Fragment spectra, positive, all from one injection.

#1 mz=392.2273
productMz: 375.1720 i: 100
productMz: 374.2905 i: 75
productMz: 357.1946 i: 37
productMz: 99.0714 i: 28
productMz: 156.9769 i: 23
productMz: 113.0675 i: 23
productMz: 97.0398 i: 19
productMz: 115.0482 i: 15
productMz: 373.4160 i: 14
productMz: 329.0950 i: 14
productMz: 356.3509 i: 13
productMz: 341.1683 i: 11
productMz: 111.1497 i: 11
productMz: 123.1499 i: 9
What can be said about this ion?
Best ion formula, uncertain: C18H34NO8+. This scan alone may not settle the call. Some main peaks are unassigned, so the spectrum may be mixed. Elutes at 132 s.

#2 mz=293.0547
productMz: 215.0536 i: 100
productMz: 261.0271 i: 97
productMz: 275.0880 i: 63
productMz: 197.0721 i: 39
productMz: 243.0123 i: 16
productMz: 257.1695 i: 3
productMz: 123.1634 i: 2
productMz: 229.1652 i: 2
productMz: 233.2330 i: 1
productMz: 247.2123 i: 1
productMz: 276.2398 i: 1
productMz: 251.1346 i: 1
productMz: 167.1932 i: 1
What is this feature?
Likely inorganic or metal-containing ion. This scan alone may not settle the call. Estimated probability 0.78. Elutes at 143 s.

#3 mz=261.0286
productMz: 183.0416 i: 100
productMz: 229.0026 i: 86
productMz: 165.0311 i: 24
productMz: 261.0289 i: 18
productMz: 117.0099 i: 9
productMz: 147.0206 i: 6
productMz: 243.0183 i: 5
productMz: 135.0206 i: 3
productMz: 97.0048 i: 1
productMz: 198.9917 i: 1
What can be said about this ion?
Likely metal adduct ion. Estimated probability 0.72. Elutes at 143 s.

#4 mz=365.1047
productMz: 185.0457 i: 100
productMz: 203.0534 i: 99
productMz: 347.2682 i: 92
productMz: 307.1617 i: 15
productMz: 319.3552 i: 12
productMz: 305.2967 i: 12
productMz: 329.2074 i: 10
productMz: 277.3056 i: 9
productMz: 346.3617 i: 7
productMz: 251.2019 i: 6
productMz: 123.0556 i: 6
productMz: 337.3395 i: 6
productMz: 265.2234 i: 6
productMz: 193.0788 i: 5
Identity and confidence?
Best ion formula, uncertain: C12H22NaO11+. Elutes at 146 s.

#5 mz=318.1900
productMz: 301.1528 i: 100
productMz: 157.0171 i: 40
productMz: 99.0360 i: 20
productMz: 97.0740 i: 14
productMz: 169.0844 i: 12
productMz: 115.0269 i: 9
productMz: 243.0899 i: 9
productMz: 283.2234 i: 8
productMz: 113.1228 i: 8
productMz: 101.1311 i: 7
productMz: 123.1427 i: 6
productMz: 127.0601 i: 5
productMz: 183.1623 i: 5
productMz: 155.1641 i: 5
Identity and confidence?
The ion is C15H28NO6+. This scan alone may not settle the call. Elutes at 147 s.

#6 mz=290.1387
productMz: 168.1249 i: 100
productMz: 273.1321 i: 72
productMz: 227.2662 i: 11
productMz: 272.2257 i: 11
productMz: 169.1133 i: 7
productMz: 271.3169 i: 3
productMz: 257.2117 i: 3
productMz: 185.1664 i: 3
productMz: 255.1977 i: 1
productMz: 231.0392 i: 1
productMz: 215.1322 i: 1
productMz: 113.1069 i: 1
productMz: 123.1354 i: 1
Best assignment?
Best ion formula, uncertain: C16H20NO4+. This scan alone may not settle the call. Some main peaks are unassigned, so the spectrum may be mixed. Elutes at 149 s.

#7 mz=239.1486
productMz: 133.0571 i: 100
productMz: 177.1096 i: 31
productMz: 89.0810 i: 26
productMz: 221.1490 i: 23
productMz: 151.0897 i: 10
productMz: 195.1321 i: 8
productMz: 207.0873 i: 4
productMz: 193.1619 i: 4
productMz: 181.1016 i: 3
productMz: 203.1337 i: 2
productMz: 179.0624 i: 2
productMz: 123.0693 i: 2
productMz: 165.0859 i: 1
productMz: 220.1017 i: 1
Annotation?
The ion is C10H23O6+. This scan alone may not settle the call. Some main peaks are unassigned, so the spectrum may be mixed. Elutes at 151 s.

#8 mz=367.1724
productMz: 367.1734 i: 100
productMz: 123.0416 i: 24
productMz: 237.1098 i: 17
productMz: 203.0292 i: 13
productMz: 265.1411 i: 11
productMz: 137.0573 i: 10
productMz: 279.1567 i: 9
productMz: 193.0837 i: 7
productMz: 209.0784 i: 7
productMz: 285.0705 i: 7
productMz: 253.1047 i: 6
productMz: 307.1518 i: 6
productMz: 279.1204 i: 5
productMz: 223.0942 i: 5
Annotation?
Ion C17H28NaO7+, likely [M+Na]+ of C17H28O7; structure open. Estimated probability 0.85. Elutes at 160 s.
Peak formulas, by exact mass: 123.0416 = C5H8NaO2+; 137.0573 = C6H10NaO2+; 193.0837 = C9H14NaO3+; 209.0784 = C9H14NaO4+; 223.0942 = C10H16NaO4+; 237.1098 = C11H18NaO4+; 253.1047 = C11H18NaO5+; 265.1411 = C13H22NaO4+; 279.1204 = C13H20NaO5+ (loss of C4H8O2); 279.1567 = C14H24NaO4+ (loss of C3H4O3); 307.1518 = C15H24NaO5+ (loss of C2H4O2); 367.1734 = precursor

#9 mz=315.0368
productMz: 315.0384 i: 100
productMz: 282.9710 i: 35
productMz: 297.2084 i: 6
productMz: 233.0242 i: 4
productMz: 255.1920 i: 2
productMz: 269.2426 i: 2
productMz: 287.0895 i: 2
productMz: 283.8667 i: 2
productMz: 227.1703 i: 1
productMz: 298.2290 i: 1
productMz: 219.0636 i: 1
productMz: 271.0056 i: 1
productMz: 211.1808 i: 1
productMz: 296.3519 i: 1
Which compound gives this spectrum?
Likely inorganic or metal-containing ion. This scan alone may not settle the call. Estimated probability 0.78. Elutes at 162 s.

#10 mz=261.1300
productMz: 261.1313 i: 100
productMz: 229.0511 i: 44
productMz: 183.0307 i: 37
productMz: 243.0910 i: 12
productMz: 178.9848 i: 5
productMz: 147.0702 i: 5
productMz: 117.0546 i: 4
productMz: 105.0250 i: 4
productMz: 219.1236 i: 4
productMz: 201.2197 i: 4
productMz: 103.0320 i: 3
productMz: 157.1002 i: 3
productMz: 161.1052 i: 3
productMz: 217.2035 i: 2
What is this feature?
Best ion formula, uncertain: C10H22NaO6+. This ion alone may not settle the call. Elutes at 163 s.

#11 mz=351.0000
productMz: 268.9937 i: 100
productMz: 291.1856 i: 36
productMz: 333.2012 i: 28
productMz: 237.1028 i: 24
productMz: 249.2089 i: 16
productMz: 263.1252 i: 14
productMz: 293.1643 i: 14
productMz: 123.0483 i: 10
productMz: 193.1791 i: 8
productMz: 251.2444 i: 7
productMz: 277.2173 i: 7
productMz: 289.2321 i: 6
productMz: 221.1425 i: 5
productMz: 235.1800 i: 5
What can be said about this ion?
Likely salt cluster ion: C8H12O8Na5+. This scan alone may not settle the call. Estimated probability 0.92. Elutes at 165 s.

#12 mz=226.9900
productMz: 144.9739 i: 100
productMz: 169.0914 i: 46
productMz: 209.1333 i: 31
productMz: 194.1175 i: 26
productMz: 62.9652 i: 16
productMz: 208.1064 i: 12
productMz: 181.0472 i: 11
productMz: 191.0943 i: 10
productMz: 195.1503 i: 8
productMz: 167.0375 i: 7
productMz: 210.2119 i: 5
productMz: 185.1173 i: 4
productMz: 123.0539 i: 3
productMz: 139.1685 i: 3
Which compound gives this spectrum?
Likely inorganic or metal-containing ion. This scan alone may not settle the call. Estimated probability 0.78. Elutes at 166 s.

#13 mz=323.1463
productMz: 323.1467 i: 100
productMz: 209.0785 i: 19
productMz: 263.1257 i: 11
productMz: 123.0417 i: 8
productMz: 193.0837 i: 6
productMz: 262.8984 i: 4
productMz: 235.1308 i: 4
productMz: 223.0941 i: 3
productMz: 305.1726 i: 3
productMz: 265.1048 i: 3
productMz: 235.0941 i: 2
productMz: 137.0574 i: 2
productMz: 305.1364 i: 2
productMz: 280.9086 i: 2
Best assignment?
Ion C15H24NaO6+, likely [M+Na]+ of C15H24O6; structure open. Estimated probability 0.75. Elutes at 169 s.
Peak formulas, by exact mass: 123.0417 = C5H8NaO2+; 137.0574 = C6H10NaO2+; 193.0837 = C9H14NaO3+; 209.0785 = C9H14NaO4+; 223.0941 = C10H16NaO4+; 235.0941 = C11H16NaO4+ (loss of C4H8O2); 235.1308 = C12H20NaO3+ (loss of C3H4O3); 263.1257 = C13H20NaO4+ (loss of C2H4O2); 265.1048 = C12H18NaO5+ (loss of C3H6O); 305.1364 = C15H22NaO5+ (loss of H2O); 323.1467 = precursor

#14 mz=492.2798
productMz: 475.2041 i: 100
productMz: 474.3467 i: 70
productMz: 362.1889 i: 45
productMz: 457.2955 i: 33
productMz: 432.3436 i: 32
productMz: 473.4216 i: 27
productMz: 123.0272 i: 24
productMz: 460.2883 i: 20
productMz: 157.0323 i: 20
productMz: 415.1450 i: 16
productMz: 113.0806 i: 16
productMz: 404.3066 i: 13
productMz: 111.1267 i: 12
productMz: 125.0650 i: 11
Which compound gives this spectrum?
The ion is C23H42NO10+. This scan alone may not settle the call. Some main peaks are unassigned, so the spectrum may be mixed. Elutes at 177 s.

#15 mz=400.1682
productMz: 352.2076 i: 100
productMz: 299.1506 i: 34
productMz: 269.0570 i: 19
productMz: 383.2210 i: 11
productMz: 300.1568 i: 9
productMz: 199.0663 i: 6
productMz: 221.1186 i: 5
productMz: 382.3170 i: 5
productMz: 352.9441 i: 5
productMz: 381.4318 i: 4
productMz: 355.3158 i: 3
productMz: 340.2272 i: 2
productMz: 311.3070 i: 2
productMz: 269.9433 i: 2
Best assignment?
The ion is C21H26N3O3S+. This scan alone may not settle the call. Elutes at 180 s.

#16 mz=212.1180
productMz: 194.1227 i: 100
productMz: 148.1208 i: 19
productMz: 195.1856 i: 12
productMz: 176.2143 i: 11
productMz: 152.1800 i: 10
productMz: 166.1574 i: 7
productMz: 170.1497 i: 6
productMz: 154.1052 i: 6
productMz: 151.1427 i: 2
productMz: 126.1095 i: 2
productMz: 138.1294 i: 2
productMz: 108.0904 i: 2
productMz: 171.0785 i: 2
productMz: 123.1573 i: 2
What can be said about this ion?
Best ion formula, uncertain: C13H14N3+. This scan alone may not settle the call. Some main peaks are unassigned, so the spectrum may be mixed. Elutes at 181 s.

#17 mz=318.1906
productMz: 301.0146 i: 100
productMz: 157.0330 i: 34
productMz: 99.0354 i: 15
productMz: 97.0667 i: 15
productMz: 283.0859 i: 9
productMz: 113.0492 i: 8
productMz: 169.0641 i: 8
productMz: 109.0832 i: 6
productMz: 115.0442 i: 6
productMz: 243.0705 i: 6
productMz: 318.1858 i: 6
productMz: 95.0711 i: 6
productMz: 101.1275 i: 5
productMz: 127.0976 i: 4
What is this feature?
The ion is C15H28NO6+. This scan alone may not settle the call. Some main peaks are unassigned, so the spectrum may be mixed. Elutes at 184 s.

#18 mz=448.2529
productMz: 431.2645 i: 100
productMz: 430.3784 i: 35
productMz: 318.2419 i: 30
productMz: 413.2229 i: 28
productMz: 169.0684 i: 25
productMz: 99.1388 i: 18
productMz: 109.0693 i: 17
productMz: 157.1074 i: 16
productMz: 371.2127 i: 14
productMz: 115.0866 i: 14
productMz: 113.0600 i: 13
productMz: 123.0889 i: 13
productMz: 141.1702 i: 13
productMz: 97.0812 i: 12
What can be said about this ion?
Small ions: 115.0866 C5H11N2O+, 113.0600 C6H9O2+. No formula scored well. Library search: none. Elutes at 185 s.

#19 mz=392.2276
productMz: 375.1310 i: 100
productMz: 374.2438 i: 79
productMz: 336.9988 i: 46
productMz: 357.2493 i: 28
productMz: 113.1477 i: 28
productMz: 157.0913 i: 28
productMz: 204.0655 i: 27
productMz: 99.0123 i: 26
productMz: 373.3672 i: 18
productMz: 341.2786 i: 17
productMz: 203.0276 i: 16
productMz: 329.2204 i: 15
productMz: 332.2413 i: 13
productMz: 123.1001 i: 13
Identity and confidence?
Best ion formula, uncertain: C19H30N5O4+. This scan alone may not settle the call. Some main peaks are unassigned, so the spectrum may be mixed. Elutes at 187 s.

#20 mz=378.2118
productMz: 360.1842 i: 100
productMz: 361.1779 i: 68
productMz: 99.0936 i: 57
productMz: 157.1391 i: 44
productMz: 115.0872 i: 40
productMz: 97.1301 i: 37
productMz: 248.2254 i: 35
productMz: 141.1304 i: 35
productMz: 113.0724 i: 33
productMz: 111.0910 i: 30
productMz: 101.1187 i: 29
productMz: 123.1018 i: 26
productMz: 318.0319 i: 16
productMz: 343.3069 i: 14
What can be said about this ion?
Best ion formula, uncertain: C17H32NO8+. This scan alone may not settle the call. Some main peaks are unassigned, so the spectrum may be mixed. Elutes at 191 s.

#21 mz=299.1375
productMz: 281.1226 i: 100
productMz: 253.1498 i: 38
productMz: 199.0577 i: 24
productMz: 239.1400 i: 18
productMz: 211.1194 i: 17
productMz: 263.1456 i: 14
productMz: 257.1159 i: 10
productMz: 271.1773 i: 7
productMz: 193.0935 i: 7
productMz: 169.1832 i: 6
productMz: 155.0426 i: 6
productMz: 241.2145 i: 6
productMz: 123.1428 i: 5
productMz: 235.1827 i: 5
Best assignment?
Best ion formula, uncertain: C17H19N2O3+. This scan alone may not settle the call. Elutes at 193 s.

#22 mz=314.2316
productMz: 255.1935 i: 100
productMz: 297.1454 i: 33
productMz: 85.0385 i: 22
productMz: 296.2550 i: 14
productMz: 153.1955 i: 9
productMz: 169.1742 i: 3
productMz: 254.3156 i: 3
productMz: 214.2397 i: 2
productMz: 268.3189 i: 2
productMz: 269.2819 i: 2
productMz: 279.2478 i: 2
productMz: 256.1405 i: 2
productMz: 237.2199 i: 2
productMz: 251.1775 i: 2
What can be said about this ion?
Best ion formula, uncertain: C17H32NO4+. This scan alone may not settle the call. Elutes at 194 s.

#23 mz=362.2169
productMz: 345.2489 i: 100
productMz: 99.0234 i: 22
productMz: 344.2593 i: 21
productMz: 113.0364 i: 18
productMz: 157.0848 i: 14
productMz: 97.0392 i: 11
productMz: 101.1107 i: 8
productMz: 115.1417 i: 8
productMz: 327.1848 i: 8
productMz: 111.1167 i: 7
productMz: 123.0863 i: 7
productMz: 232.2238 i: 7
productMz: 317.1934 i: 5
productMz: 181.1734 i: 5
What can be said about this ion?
The ion is C17H32NO7+. This scan alone may not settle the call. Some main peaks are unassigned, so the spectrum may be mixed. Elutes at 195 s.

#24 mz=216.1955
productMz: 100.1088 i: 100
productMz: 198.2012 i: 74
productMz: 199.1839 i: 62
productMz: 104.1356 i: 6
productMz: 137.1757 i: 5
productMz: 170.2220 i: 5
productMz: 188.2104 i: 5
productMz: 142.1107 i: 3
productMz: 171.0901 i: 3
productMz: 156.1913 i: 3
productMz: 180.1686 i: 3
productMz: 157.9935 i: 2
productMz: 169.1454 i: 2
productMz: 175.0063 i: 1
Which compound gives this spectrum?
Best ion formula, uncertain: C12H26NO2+. Some main peaks are unassigned, so the spectrum may be mixed. Elutes at 200 s.

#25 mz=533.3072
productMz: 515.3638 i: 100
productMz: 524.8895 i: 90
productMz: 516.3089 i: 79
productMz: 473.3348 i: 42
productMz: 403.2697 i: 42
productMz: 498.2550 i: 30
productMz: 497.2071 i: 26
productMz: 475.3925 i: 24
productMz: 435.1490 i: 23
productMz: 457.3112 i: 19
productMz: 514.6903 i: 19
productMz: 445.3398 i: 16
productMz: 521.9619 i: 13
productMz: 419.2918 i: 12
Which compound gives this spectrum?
Best ion formula, uncertain: C28H46NaO8+. Elutes at 202 s.

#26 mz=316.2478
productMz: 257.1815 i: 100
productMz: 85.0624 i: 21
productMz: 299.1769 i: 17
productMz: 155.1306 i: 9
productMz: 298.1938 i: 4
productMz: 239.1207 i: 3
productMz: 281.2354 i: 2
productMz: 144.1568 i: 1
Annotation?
The ion is C17H34NO4+. This scan alone may not settle the call. Some main peaks are unassigned, so the spectrum may be mixed. Elutes at 207 s.

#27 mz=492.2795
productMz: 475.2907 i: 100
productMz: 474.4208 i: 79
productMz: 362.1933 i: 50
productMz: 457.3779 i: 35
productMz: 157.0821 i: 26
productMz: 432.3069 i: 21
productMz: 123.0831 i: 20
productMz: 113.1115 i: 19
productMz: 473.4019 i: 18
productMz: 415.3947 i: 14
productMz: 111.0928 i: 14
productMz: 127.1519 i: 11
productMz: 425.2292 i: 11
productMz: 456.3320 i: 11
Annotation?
The ion is C23H42NO10+. This scan alone may not settle the call. Some main peaks are unassigned, so the spectrum may be mixed. Elutes at 208 s.

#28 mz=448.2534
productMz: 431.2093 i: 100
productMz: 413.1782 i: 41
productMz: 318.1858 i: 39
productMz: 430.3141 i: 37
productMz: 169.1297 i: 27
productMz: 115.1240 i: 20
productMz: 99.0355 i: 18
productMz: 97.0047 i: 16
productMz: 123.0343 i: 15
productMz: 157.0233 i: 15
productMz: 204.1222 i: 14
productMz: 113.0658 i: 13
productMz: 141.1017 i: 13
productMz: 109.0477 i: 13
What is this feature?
Small ions: 141.1017 C7H13N2O+. No formula scored well. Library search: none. Elutes at 208 s.

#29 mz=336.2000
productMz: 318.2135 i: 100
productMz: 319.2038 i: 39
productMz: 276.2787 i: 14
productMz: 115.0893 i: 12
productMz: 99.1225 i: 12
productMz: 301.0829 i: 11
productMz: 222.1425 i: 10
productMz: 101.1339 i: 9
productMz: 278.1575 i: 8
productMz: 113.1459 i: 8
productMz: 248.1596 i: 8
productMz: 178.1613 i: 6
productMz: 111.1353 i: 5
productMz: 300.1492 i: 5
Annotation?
Best ion formula, uncertain: C15H30NO7+. This scan alone may not settle the call. Elutes at 213 s.

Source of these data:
Mass spectrometer: LTQ Velos ETD
Method: LC-MS/MS lipidomics, positive mode
Run type: pooled QC
Study: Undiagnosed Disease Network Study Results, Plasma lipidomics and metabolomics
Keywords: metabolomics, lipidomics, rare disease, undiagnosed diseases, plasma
